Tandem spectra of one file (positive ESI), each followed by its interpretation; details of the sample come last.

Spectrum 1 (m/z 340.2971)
88.0753 73 C4H10NO+
91.0532 56 C7H7+
95.0852 27
109.1005 34
113.0703 455 C5H9N2O+
114.0730 70
130.0960 336
131.1004 63
145.1036 23
153.0228 32
153.1255 29
156.0792 29
165.0461 26
171.0065 49
173.1328 27
177.0049 34
181.0862 34
182.0304 24
185.0211 75
201.1598 27
205.0789 49
225.1519 29
243.1019 29
245.1504 26
253.1934 36
282.2352 24
282.2794 999 C18H36NO+ loss of CH2N2O
285.2151 24
299.2133 26
317.1856 23
323.2498 34
326.3034 95
335.3543 34
338.2707 70
340.2948 524 C19H38N3O2+ (precursor)
Assignment: Tentative composition C19H38N3O2+. A better scan would help confirm this. (p = 0.81). Retention time: 5.8 min.

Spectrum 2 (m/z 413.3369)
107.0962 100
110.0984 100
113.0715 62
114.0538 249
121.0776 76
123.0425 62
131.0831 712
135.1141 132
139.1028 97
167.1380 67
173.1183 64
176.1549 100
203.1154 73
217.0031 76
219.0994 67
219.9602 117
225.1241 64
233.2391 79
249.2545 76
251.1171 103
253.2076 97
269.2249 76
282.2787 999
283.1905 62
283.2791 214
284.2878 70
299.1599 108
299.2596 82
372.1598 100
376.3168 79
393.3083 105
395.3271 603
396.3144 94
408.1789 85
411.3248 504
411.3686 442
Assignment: Tentative composition C23H45N2O4+. Retention time: 5.8 min.

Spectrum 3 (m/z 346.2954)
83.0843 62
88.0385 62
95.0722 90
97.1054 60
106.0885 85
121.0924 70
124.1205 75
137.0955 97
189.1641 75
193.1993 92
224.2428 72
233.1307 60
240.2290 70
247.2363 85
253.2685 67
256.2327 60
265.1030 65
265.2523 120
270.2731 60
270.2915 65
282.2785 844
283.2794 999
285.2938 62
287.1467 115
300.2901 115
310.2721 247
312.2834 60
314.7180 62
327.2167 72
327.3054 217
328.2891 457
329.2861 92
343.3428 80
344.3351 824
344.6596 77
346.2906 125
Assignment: Tentative composition C19H40NO4+. Some main peaks are unassigned, so the spectrum may be mixed. Retention time: 5.8 min.

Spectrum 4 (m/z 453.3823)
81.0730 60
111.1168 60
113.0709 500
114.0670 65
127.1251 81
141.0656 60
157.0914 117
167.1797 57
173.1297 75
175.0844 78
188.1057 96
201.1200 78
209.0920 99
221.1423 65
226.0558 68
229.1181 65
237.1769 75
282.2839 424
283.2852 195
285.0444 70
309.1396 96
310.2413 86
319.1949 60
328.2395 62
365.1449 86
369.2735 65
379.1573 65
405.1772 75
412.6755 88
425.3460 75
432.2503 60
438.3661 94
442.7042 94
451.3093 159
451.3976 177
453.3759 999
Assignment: Fragments with one fitting formula: 167.1797 C12H23+, 141.0656 C6H9N2O2+, 113.0709 C5H9N2O+, 111.1168 C8H15+. Formula: undetermined. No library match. Retention time: 5.8 min.

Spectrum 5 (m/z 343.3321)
88.0746 35
91.0522 38
282.2784 974 C18H36NO+ loss of C2H7NO
283.2819 125
326.3035 119 C20H40NO2+ loss of NH3
341.2140 84
343.3328 999 C20H43N2O2+ (precursor)
Assignment: Composition C20H43N2O2+; not identified further. A better scan would help confirm this. (p = 0.93). Retention time: 5.8 min.

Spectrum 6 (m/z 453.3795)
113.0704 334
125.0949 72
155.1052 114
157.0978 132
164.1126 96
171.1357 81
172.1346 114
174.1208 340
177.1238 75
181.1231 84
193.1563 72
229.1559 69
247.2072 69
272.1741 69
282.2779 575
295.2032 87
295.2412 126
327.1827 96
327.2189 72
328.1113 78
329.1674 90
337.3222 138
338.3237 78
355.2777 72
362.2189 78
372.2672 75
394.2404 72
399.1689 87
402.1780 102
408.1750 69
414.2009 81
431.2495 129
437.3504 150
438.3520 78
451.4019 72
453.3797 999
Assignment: Fragments with one fitting formula: 113.0704 C5H9N2O+. Formula: undetermined. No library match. Retention time: 5.8 min.

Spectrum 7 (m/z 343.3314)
88.0751 24
282.2787 999 C18H36NO+ loss of C2H7NO
283.2820 193
326.3050 183 C20H40NO2+ loss of NH3
341.2091 43
343.3326 568 C20H43N2O2+ (precursor)
Assignment: Ion C20H43N2O2+, likely [M+H]+ of C20H42N2O2; structure open. (p = 0.98). Retention time: 5.8 min.
Possible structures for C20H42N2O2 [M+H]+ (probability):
- N-[2-(2-hydroxyethylamino)ethyl]hexadecanamide, CCCCCCCCCCCCCCCC(=O)NCCNCCO, p=0.30
- CCCCCCCCCCCCCCCC(=O)N(CCN)CCO (in silico), p=0.09
- none of these, p=0.61

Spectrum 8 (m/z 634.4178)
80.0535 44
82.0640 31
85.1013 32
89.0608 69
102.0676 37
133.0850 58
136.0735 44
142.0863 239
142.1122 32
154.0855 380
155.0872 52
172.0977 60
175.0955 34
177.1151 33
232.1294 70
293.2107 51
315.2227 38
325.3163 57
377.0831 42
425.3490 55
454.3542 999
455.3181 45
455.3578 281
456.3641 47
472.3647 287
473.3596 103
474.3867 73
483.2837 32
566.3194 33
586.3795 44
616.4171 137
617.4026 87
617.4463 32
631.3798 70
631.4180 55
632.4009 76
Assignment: Precursor loses C6H10O5 to 472.3647, C6H12O6 to 454.3542. Fragments with one fitting formula: 142.0863 C7H12NO2+. Formula: undetermined. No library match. Retention time: 5.9 min.

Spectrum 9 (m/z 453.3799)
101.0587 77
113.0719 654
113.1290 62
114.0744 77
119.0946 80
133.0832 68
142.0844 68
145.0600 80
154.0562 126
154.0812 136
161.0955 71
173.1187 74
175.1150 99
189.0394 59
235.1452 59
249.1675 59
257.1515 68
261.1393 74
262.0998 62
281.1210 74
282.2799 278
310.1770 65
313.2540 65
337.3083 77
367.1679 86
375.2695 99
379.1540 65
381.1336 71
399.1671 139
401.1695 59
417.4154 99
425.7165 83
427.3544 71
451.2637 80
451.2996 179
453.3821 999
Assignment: Fragments with one fitting formula: 145.0600 C5H9N2O3+. Formula: undetermined. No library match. Retention time: 5.9 min.

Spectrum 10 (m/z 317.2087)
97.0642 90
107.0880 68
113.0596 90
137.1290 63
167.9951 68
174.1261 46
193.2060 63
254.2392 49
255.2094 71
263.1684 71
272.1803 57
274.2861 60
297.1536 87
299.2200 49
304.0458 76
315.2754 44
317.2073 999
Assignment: Tentative composition C18H30NaO3+. A better scan would help confirm this. Retention time: 5.9 min.

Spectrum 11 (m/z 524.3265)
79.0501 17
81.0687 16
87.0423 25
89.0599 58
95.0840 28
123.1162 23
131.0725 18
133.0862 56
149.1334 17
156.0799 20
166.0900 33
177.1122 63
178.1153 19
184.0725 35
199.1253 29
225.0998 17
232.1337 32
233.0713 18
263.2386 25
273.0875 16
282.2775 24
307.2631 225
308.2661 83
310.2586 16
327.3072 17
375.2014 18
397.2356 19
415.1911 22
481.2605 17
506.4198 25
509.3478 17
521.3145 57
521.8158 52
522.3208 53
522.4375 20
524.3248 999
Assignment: Fragments with one fitting formula: 156.0799 C11H10N+, 133.0862 C6H13O3+, 123.1162 C9H15+, 89.0599 C4H9O2+. Commonly read as 133.0862 (polyethylene glycol unit), 89.0599 (polyethylene glycol unit), though other structures fit. Formula: undetermined. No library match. Retention time: 5.9 min.

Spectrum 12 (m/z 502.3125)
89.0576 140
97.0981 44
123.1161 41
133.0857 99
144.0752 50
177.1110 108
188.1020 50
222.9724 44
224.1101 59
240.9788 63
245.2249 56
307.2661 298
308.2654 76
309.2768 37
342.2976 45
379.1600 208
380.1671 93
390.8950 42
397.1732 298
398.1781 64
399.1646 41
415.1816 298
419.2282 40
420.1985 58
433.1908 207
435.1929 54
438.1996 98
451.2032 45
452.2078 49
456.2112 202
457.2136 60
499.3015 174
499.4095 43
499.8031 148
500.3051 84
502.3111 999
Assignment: Tentative composition C27H45NNaO6+. A better scan would help confirm this. Retention time: 5.9 min.

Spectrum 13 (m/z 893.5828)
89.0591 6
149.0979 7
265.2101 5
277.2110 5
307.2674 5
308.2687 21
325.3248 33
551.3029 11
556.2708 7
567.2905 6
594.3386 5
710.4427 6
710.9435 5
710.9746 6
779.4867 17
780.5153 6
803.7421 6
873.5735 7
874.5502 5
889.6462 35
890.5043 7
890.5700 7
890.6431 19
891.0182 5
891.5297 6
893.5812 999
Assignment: Precursor loses HF to 873.5735. Fragments with one fitting formula: 89.0591 C4H9O2+. Commonly read as 89.0591 (polyethylene glycol unit), though other structures fit. Formula: undetermined. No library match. Retention time: 5.9 min.

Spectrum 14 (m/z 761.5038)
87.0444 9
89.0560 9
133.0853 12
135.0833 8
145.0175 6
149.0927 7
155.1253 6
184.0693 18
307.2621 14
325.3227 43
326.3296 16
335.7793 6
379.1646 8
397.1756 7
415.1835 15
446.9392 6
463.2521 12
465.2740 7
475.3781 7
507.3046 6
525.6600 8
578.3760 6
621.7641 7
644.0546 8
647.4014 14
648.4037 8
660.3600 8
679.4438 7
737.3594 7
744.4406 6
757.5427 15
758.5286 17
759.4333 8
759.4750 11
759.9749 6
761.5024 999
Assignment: Fragments with one fitting formula: 87.0444 C4H7O2+. Formula: undetermined. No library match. Retention time: 5.9 min.

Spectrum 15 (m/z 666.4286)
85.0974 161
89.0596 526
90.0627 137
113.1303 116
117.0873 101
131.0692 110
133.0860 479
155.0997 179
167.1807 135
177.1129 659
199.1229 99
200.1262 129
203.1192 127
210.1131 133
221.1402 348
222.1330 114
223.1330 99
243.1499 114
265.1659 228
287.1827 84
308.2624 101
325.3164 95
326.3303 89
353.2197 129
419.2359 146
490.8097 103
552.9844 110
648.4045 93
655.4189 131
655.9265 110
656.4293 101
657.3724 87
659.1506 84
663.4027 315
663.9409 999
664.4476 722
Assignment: Fragments with one fitting formula: 133.0860 C6H13O3+, 89.0596 C4H9O2+. Commonly read as 133.0860 (polyethylene glycol unit), 89.0596 (polyethylene glycol unit), though other structures fit. Formula: undetermined. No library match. Retention time: 6.0 min.
